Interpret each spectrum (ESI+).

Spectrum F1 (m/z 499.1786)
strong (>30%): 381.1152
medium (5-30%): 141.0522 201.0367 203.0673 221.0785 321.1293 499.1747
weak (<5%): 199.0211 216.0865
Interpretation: C21H32NaO12+; most likely C21H32O12 as [M+Na]+. No structure assigned. Eluted at 3.4 min.

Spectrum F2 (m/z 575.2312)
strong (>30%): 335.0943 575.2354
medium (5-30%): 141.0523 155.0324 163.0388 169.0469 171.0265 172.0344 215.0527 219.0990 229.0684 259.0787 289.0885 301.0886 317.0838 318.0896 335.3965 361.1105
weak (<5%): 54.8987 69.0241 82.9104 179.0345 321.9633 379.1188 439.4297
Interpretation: Best ion formula, uncertain: C24H40NaO14+. Eluted at 3.7 min.

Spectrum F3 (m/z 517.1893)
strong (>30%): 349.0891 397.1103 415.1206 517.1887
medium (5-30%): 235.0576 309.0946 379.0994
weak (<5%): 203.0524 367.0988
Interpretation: C21H34NaO13+; most likely C21H34O13 as [M+Na]+. No structure assigned. Eluted at 3.7 min.

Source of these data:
Source: Valeriana officinalis
Mass spectrometer: Orbitrap Fusion
Study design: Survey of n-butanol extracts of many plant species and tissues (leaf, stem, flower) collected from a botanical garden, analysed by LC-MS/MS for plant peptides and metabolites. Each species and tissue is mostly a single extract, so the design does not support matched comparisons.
Material: leaf
Setting: botanical garden, adult live plants
Title: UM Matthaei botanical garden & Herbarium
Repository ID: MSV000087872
